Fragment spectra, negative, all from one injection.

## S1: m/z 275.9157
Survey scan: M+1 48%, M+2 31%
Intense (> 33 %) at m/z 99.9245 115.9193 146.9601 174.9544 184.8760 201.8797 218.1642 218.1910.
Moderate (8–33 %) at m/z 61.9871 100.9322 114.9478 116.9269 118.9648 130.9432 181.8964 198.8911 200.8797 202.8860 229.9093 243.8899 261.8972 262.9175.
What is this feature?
Reads as inorganic or metal-containing ion. Retention time: 11.9 min. CE 40.

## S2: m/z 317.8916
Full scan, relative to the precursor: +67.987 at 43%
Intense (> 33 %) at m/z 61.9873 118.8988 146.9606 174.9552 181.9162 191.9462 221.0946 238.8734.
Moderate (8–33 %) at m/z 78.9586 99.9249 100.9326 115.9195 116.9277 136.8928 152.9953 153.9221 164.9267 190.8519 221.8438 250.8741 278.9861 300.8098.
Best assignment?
Reads as inorganic or metal-containing ion. Retention time: 12.0 min. CE 40.

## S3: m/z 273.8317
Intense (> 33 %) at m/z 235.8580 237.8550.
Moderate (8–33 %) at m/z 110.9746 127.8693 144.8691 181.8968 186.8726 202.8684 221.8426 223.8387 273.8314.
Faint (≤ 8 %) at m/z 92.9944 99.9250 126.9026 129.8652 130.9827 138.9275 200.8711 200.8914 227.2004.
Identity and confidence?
Reads as inorganic or metal-containing ion. Retention time: 12.0 min. CE 40.

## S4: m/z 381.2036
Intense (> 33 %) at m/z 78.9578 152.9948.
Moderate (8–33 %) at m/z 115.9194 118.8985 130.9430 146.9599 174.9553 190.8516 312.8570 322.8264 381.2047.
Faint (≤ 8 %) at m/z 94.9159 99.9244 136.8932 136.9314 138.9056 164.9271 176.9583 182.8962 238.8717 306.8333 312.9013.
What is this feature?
Tentatively the lipid LPA 14:0 (C17H35O7P, [M-H]-). This scan alone may not settle the call. The spectrum may be mixed. Retention time: 11.9 min. CE 40.

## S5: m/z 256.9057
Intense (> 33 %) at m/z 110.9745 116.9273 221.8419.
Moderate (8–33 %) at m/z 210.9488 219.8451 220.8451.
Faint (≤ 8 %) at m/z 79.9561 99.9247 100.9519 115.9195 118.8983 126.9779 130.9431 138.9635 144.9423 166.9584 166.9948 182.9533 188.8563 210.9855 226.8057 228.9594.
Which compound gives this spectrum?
Reads as inorganic or metal-containing ion. The spectrum may be mixed. Retention time: 12.0 min. CE 40.

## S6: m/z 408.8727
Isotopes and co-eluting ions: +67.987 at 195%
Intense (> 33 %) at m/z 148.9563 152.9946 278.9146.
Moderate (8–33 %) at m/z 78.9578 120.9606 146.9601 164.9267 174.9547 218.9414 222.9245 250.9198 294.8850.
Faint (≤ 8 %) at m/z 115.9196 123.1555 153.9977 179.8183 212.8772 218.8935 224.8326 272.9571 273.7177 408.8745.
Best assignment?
Reads as inorganic or metal-containing ion. Retention time: 11.8 min. CE 40.

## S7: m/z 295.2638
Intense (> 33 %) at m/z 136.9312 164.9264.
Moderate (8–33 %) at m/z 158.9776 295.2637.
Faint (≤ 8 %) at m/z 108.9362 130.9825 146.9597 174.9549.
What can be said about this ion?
The ion is C19H35O2-. Some main peaks are unassigned, so the spectrum may be mixed. The spectrum may be mixed. Retention time: 11.9 min. CE 40.

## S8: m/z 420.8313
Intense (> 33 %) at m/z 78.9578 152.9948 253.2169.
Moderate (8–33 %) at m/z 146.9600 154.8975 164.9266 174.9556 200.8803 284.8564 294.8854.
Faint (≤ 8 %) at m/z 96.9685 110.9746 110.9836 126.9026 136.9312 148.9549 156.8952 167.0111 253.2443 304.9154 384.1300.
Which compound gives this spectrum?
Reads as inorganic or metal-containing ion. The spectrum may be mixed. Retention time: 12.0 min. CE 40.

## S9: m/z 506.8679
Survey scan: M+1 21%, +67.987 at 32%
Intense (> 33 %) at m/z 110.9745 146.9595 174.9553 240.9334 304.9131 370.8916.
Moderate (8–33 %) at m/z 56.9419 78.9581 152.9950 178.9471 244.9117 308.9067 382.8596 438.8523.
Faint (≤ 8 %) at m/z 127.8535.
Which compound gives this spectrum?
Reads as inorganic or metal-containing ion. Retention time: 12.0 min. CE 40.

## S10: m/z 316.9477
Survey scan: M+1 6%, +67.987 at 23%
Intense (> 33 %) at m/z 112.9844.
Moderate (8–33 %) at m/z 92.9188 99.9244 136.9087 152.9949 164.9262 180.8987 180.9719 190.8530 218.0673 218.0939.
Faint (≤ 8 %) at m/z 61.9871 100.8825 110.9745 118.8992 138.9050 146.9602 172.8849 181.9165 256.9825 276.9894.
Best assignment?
Reads as inorganic or metal-containing ion. Retention time: 11.9 min. CE 40.

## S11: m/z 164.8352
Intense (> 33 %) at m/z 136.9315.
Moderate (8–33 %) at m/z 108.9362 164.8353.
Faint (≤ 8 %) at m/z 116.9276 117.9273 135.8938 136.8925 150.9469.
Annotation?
Reads as inorganic or metal-containing ion. The spectrum may be mixed. Retention time: 12.0 min. CE 40.

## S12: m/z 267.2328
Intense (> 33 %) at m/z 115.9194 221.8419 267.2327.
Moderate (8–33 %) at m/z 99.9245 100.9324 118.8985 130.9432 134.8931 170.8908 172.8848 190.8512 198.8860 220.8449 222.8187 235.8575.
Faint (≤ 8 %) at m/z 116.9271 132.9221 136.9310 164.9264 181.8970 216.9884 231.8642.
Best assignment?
Ion formula probably C17H31O2-. Some main peaks are unassigned, so the spectrum may be mixed. The spectrum may be mixed. Retention time: 12.0 min. CE 40.

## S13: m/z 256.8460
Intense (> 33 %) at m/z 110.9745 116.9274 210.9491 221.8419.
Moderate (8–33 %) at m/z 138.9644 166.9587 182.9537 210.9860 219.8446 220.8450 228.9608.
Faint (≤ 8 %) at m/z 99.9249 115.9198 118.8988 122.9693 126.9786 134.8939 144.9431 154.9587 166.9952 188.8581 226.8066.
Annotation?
Reads as inorganic or metal-containing ion. The spectrum may be mixed. Retention time: 12.0 min. CE 40.

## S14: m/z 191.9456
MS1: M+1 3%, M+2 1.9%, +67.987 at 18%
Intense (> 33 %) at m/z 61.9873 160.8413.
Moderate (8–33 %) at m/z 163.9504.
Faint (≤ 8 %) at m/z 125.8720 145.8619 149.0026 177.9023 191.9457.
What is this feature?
Reads as inorganic or metal-containing ion. Retention time: 12.0 min. CE 40.

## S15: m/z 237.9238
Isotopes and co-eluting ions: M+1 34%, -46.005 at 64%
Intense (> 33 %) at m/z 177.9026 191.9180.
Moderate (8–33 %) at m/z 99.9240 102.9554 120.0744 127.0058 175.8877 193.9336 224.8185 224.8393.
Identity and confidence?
Reads as inorganic or metal-containing ion. Retention time: 11.9 min. CE 40.

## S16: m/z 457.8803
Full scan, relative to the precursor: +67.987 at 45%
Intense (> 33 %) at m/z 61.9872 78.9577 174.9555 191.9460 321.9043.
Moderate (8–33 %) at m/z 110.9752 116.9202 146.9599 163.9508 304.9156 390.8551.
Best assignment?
Reads as inorganic or metal-containing ion. Retention time: 12.0 min. CE 40.

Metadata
Organism or sample type: Edwardsiella tarda
Acquired on: Agilent 6470A
Medium: M9 minimal medium
Material: Bacterial cells
Treatment: exogenous L-arginine
Time: 5 h
Strain: ATCC 15947
Sample: sample source: Wild-type
Study: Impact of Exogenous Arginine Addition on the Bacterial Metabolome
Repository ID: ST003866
